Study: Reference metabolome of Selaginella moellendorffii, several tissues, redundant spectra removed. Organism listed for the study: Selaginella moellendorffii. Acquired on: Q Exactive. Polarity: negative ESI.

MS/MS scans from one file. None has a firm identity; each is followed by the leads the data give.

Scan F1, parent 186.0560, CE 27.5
116.050 = 1
142.066 = 100 <C10H8N->
186.055 = 4 <C11H8NO2- precursor>
Interpretation: Likely formula C11H9NO2 ([M-H]-, ion C11H8NO2-). Estimated probability 0.98.
Structure candidates for C11H9NO2 [M-H]-, most likely first: Indoleacrylic acid, O=C(O)C=Cc1c[nH]c2ccccc12, p=0.41; 1-methyl-1,4-dihydrofuro[3,4-b]indol-3-one, CC1OC(=O)c2[nH]c3ccccc3c21, p=0.04; none of these, p=0.55

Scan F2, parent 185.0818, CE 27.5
123.081 = 6 <C8H11O->
141.092 = 100 <C8H13O2->
185.082 = 4 <C9H13O4- precursor>
Interpretation: Likely formula C9H14O4 ([M-H]-, ion C9H13O4-). Estimated probability 0.86.
Structure candidates for C9H14O4 [M-H]-, most likely first: 1,1-Cyclopentanediacetic acid, O=C(O)CC1(CC(=O)O)CCCC1, p=0.08; Gabapentin Related Compound E, O=C(O)CC1(C(=O)O)CCCCC1, p=0.05; 3-(Carboxymethyl)-2,2-dimethylcyclobutanecarboxylic acid, CC1(C)C(CC(=O)O)CC1C(=O)O, p=0.03; none of these, p=0.84

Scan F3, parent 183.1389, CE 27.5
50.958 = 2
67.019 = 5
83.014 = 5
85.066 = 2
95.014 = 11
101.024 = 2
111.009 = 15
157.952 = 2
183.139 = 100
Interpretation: Ion formula probably C11H19O2-.

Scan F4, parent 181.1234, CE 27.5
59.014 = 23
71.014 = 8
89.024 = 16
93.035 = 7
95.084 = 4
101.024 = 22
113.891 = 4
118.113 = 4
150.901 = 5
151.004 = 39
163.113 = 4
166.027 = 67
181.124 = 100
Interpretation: Ion formula C11H17O2-; adduct and structure open.

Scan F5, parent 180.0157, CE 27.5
63.962 = 100
88.023 = 35 <C3H6NS->
132.049 = 30 <C5H10NOS->
Interpretation: Ion formula probably C5H10NO2S2-. Estimated probability 0.58.
Structure candidates for C5H11NO2S2 [M-H]-, most likely first: diethylamino(sulfanylidene)methanesulfinic acid, CCN(CC)C(=S)S(=O)O, p=0.46; none of these, p=0.54

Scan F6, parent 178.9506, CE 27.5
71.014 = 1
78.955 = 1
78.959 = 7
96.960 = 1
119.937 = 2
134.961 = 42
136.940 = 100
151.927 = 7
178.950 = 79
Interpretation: Reads as inorganic or metal-containing ion. Estimated probability 0.80.

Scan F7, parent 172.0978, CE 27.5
128.108 = 3
130.087 = 100 <C6H12NO2->
172.098 = 11 <C8H14NO3- precursor>
Interpretation: [M-H]- of C8H15NO3; a weak lead is N-acetyl-l-leucine, CC(=O)NC(CC(C)C)C(=O)O or something close to it. Estimated probability 0.52.
Structure candidates for C8H15NO3 [M-H]-, most likely first: N-acetyl-l-leucine, CC(=O)NC(CC(C)C)C(=O)O, p=0.52; N-Acetyl-allo-isoleucine, CCC(C)C(NC(C)=O)C(=O)O, p=0.19; none of these, p=0.29

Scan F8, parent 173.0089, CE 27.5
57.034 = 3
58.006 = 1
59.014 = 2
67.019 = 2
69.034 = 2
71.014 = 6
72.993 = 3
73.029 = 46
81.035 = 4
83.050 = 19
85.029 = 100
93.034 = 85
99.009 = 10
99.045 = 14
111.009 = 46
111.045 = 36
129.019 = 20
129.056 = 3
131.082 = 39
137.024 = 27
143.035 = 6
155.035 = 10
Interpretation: Likely formula C6H6O6 ([M-H]-, ion C6H5O6-).

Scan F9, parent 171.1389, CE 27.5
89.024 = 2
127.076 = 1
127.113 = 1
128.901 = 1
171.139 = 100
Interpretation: Likely formula C10H20O2 ([M-H]-, ion C10H19O2-).

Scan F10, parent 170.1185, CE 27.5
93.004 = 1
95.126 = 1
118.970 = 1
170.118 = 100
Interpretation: Ion formula probably C9H16NO2-.

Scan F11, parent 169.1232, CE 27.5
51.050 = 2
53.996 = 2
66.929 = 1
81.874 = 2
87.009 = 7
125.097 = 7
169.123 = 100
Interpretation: Ion formula C10H17O2-; adduct and structure open.

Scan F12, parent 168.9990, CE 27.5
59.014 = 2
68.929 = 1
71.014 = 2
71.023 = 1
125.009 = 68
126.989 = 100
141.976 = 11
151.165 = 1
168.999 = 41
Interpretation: Probably not a sample metabolite as such: magnesium adduct ion, MgC5H5O5-. Estimated probability 0.58.

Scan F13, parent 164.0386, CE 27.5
63.962 = 100
72.009 = 5 <C2H2NO2->
116.071 = 2
147.045 = 17
Interpretation: Likely formula C5H11NO3S ([M-H]-, ion C5H10NO3S-). Estimated probability 0.75.
Structure candidates for C5H11NO3S [M-H]-, most likely first: Methionine sulfoxide, C[S+]([O-])CCC(N)C(=O)O, p=0.16; 2-amino-3-methyl-1-oxobutane-1-sulfinic acid, CC(C)C(N)C(=O)S(=O)O, p=0.07; none of these, p=0.77

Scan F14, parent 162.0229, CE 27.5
58.030 = 100 <C2H4NO->
76.023 = 20 <C2H6NS->
118.034 = 3
Interpretation: Likely formula C5H9NO3S ([M-H]-, ion C5H8NO3S-). Estimated probability 0.98.
Structure candidates for C5H9NO3S [M-H]-, most likely first: Tiopronin, CC(S)C(=O)NCC(=O)O, p=0.38; 2-acetamidoethylsulfanylformic acid, CC(=O)NCCSC(=O)O, p=0.11; 2-acetamido-2-sulfanylpropanoic acid, CC(=O)NC(C)(S)C(=O)O, p=0.05; none of these, p=0.46

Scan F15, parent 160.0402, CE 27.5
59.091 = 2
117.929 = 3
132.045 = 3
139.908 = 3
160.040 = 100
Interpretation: Likely formula C9H7NO2 ([M-H]-, ion C9H6NO2-).
